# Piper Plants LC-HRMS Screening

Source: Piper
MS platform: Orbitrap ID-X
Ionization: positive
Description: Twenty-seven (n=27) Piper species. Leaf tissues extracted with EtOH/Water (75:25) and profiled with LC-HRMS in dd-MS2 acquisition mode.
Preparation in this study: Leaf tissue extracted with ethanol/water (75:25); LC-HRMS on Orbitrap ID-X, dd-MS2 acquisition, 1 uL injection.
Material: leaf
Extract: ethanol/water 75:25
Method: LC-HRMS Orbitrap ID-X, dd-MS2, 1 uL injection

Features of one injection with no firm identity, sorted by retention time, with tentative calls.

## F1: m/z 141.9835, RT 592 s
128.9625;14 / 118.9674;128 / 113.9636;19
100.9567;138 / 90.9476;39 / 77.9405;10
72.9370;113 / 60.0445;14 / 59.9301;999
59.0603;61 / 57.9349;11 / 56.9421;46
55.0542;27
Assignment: Reads as inorganic or metal-containing ion.

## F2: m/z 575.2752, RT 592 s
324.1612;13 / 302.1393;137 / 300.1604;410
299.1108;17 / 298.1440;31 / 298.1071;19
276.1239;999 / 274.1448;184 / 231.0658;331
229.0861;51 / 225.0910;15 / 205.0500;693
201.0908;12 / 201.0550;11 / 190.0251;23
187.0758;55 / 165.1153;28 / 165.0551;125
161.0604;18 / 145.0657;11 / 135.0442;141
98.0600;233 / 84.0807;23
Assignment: Ion formula probably C33H39N2O7+.
Assigned peaks: 98.0600 C5H8NO+; 135.0442 C8H7O2+; 165.0551 C9H9O3+; 187.0758 C12H11O2+; 205.0500 C11H9O4+; 229.0861 C14H13O3+; 231.0658 C13H11O4+; 276.1239 C15H18NO4+; 300.1604 C18H22NO3+; 302.1393 C17H20NO4+

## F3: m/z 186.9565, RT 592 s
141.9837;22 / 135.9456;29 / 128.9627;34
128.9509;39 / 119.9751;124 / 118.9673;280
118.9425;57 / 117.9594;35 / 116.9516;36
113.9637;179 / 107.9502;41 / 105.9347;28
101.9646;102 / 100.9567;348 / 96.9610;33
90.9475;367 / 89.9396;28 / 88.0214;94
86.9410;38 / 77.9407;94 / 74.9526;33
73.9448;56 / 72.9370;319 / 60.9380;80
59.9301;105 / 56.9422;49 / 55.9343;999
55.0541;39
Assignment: Reads as inorganic or metal-containing ion.

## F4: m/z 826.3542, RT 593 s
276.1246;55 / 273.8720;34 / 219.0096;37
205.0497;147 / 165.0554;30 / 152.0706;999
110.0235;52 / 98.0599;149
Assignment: Fragments with one fitting formula: 152.0706 C8H10NO2+, 110.0235 C5H4NO2+, 98.0599 C5H8NO+. Formula: undetermined. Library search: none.

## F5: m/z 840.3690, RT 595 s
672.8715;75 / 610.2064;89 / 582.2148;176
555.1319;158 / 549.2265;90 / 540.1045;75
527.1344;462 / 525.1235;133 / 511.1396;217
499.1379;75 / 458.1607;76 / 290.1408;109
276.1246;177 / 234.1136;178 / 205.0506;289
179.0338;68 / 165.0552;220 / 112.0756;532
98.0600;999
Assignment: Fragments with one fitting formula: 112.0756 C6H10NO+, 98.0600 C5H8NO+. Formula: undetermined. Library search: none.

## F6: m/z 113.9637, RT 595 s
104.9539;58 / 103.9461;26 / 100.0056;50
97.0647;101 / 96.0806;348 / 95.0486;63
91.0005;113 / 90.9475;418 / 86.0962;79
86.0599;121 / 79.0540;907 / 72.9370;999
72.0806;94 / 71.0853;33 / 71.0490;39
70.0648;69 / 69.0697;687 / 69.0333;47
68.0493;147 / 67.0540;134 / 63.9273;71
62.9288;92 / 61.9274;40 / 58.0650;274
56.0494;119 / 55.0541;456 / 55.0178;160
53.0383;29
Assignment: Formula: undetermined. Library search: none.

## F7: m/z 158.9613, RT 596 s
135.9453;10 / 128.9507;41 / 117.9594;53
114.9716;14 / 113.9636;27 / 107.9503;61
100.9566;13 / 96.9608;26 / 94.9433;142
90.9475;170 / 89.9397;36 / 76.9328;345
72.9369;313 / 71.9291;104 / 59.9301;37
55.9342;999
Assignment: Reads as inorganic or metal-containing ion.

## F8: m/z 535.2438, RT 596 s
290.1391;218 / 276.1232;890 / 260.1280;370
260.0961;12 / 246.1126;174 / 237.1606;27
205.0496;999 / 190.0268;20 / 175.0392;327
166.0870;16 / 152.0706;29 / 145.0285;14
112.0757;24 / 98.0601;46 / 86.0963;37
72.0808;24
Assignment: Ion formula probably C30H35N2O7+.
Assigned peaks: 98.0601 C5H8NO+; 175.0392 C10H7O3+; 205.0496 C11H9O4+; 246.1126 C14H16NO3+; 260.1280 C15H18NO3+; 276.1232 C15H18NO4+; 290.1391 C16H20NO4+

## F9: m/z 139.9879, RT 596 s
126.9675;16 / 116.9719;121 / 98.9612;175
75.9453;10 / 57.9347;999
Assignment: Reads as inorganic or metal-containing ion.

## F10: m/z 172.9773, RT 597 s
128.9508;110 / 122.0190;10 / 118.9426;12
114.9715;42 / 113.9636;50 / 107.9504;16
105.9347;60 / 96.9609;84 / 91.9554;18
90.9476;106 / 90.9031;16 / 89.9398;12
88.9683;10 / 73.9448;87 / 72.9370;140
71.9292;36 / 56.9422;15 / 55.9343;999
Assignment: Reads as inorganic or metal-containing ion.

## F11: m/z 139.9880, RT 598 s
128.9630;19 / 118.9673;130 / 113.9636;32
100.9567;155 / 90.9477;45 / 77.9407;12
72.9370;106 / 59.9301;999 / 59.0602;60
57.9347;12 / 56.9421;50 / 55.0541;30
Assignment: Reads as inorganic or metal-containing ion.

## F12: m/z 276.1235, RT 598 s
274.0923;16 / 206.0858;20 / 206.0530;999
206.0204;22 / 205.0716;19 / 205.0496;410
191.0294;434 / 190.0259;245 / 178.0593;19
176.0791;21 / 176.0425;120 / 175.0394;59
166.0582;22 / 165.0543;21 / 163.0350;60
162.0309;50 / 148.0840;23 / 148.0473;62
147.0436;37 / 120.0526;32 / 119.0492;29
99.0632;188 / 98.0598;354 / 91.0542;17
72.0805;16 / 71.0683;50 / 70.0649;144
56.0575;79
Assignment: Composition C15H18NO4+; not identified further. Possibly formed in the source. Much of the strong signal is not assigned to this ion.

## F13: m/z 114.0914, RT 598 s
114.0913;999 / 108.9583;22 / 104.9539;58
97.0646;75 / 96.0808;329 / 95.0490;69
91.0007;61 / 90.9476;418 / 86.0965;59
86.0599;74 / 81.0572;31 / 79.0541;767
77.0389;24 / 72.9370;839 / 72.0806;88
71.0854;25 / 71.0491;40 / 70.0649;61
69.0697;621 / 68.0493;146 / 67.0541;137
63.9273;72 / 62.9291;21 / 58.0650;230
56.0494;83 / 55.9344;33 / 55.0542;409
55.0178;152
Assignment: Likely formula C6H11NO ([M+H]+, ion C6H12NO+).
Chance of each structure: Caprolactam, OC1=NCCCCC1 as [M+H]+ 12%; Aminocaproic acid, NCCCCCC(=O)O as [M+H-H2O]+ 4%; Leucine, CC(C)CC(N)C(=O)O as [M+H-H2O]+ 4%; 3-iminohexan-2-one, CCCC(=N)C(C)=O as [M+H]+ 3%; something else 77%
Assigned peaks: 55.0178 C3H3O+ (C3H9N lost); 55.0542 C4H7+ (C2H5NO lost); 56.0494 C3H6N+ (C3H6O lost); 58.0650 C3H8N+ (C3H4O lost); 67.0541 C5H7+ (CH5NO lost); 68.0493 C4H6N+ (C2H6O lost); 69.0697 C5H9+ (CH3NO lost); 70.0649 C4H8N+ (C2H4O lost); 71.0491 C4H7O+ (C2H5N lost); 72.0806 C4H10N+ (C2H2O lost); 79.0541 C6H7+ (H2O + NH3 lost); 86.0599 C4H8NO+ (C2H4 lost); 86.0965 C5H12N+ (CO lost); 96.0808 C6H10N+ (H2O lost); 97.0646 C6H9O+ (NH3 lost); 114.0913 precursor

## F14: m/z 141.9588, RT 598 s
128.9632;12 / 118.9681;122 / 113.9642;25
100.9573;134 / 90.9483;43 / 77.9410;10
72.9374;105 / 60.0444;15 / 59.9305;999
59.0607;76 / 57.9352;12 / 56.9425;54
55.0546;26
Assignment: Reads as inorganic or metal-containing ion.

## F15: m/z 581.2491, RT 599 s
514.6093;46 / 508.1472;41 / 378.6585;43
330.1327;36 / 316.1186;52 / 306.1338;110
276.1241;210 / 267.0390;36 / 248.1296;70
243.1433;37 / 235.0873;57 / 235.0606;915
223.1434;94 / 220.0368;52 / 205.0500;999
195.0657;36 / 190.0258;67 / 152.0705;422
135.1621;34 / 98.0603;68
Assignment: [M+H]+ of C31H36N2O9; a weak lead is COc1cc2c(cc1C1C(C(=O)N3CCCC3)C(c3cc4c(c(OC)c3OC)OCO4)C1C(=O)N1CCCC1)OCO2 or something close to it.
Chance of each structure for C31H36N2O9 [M+H]+: COc1cc2c(cc1C1C(C(=O)N3CCCC3)C(c3cc4c(c(OC)c3OC)OCO4)C1C(=O)N1CCCC1)OCO2 45%; something else 55%
Assigned peaks: 98.0603 C5H8NO+; 152.0705 C8H10NO2+; 205.0500 C11H9O4+; 223.1434 C12H19N2O2+; 235.0606 C12H11O5+; 235.0873 C15H11N2O+; 306.1338 C16H20NO5+; 316.1186 C17H18NO5+

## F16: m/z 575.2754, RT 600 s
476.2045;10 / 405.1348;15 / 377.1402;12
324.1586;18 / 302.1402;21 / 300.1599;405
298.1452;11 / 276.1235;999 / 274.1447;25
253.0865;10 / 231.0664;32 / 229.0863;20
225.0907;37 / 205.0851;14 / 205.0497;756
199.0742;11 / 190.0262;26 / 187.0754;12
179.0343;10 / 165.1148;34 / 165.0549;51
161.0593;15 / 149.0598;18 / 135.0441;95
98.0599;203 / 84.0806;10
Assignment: Ion formula probably C33H39N2O7+.
Assigned peaks: 98.0599 C5H8NO+; 135.0441 C8H7O2+; 165.0549 C9H9O3+; 205.0497 C11H9O4+; 276.1235 C15H18NO4+; 300.1599 C18H22NO3+

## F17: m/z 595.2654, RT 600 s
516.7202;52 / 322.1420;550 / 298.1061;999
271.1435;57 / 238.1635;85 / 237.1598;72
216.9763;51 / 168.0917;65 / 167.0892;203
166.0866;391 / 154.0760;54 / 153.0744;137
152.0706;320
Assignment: Fragments with one fitting formula: 166.0866 C9H12NO2+, 152.0706 C8H10NO2+. Formula: undetermined. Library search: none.

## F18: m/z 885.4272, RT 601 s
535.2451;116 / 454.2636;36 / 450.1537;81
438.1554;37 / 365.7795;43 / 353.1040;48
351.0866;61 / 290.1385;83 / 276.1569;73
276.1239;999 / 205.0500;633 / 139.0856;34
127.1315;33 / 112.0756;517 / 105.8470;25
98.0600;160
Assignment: Fragments with one fitting formula: 112.0756 C6H10NO+, 98.0600 C5H8NO+. Formula: undetermined. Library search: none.

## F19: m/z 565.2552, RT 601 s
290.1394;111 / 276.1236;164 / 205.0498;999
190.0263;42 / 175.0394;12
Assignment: Ranked ion formulas (unconfirmed): C31H37N2O8+ (score 0.31, explains 100%). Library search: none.
